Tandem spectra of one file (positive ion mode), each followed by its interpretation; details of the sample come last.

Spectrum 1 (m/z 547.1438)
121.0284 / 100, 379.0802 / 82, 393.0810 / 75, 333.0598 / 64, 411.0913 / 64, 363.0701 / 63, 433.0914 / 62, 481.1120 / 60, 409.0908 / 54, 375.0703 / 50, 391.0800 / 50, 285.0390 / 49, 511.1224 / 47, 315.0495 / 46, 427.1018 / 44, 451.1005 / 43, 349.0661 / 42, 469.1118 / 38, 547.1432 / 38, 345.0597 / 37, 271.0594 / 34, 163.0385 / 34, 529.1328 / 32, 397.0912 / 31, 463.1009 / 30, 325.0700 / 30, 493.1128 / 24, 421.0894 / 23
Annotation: [M+H-H2O]+ of C26H28O14; a weak lead is Schaftoside, O=c1cc(-c2ccc(O)cc2)oc2c(C3OCC(O)C(O)C3O)c(O)c(C3OC(CO)C(O)C(O)C3O)c(O)c12 or something close to it. RT 221 s.
Peak assignments: m/z 121.0284 C7H5O2+; m/z 163.0385 C9H7O3+; m/z 271.0594 C15H11O5+; m/z 285.0390 C15H9O6+; m/z 315.0495 C16H11O7+; m/z 325.0700 C18H13O6+; m/z 333.0598 C16H13O8+; m/z 345.0597 C17H13O8+; m/z 363.0701 C17H15O9+; m/z 375.0703 C18H15O9+; m/z 379.0802 C21H15O7+; m/z 393.0810 C18H17O10+; m/z 397.0912 C21H17O8+; m/z 409.0908 C22H17O8+; m/z 411.0913 C18H19O11+; m/z 427.1018 C22H19O9+; m/z 433.0914 C24H17O8+; m/z 463.1009 C25H19O9+ loss of CH8O4; m/z 469.1118 C24H21O10+ loss of C2H6O3; m/z 481.1120 C25H21O10+ loss of CH6O3; m/z 493.1128 C26H21O10+ loss of 3 H2O; m/z 511.1224 C26H23O11+ loss of 2 H2O; m/z 529.1328 C26H25O12+ loss of H2O; m/z 547.1432 C26H27O13+ (precursor)
Chance of each structure for C26H28O14 [M+H-H2O]+: 0.13 Schaftoside, O=c1cc(-c2ccc(O)cc2)oc2c(C3OCC(O)C(O)C3O)c(O)c(C3OC(CO)C(O)C(O)C3O)c(O)c12; 0.07 Isoschaftoside, O=c1cc(-c2ccc(O)cc2)oc2c(C3OC(CO)C(O)C(O)C3O)c(O)c(C3OCC(O)C(O)C3O)c(O)c12; 0.80 other

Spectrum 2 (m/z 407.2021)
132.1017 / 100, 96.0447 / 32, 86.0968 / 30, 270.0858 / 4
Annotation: Ranked ion formulas (unconfirmed): C17H31N2O9+ 0.75. If C17H31N2O9+: fragments: 132.1017 C6H14NO2+, 96.0447 C5H6NO+, 86.0968 C5H12N+. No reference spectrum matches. RT 137 s.

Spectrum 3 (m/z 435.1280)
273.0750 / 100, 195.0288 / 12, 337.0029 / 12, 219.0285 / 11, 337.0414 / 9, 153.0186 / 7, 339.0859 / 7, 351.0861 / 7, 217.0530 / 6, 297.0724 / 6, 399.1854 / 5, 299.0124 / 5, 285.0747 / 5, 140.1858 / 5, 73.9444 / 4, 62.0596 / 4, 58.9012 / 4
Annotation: [M+H]+ of C21H22O10; a weak lead is naringenin-7-O-glucoside, O=C1CC(c2ccc(O)cc2)Oc2cc(OC3OC(CO)C(O)C(O)C3O)cc(O)c21 or something close to it. Class: Flavonoids. RT 285 s.
Peak assignments: m/z 153.0186 C7H5O4+; m/z 195.0288 C9H7O5+; m/z 219.0285 C11H7O5+; m/z 273.0750 C15H13O5+; m/z 339.0859 C19H15O6+ loss of C2H8O4; m/z 351.0861 C20H15O6+ loss of CH8O4
Chance of each structure for C21H22O10 [M+H]+: 0.14 naringenin-7-O-glucoside, O=C1CC(c2ccc(O)cc2)Oc2cc(OC3OC(CO)C(O)C(O)C3O)cc(O)c21; 0.04 Isosalipurposide, O=C(C=Cc1ccc(O)cc1)c1c(O)cc(O)cc1OC1OC(CO)C(O)C(O)C1O; 0.03 Choerospondin, O=C1CC(c2ccc(OC3OC(CO)C(O)C(O)C3O)cc2)Oc2cc(O)cc(O)c21; 0.79 other

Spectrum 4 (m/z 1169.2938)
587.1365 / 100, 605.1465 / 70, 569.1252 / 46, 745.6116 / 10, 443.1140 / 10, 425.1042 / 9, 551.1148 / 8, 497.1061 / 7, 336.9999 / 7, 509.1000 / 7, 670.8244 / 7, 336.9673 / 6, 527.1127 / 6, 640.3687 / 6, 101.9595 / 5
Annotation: Ion formula probably C52H58NaO29+. Another ion of the same compound would help confirm this. Much of the strong signal is not assigned to this ion. RT 222 s.

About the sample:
Source: Jatropha podagrica
Acquired on: Orbitrap Fusion
Material: stem
Setting: botanical garden, adult live plants
Dataset: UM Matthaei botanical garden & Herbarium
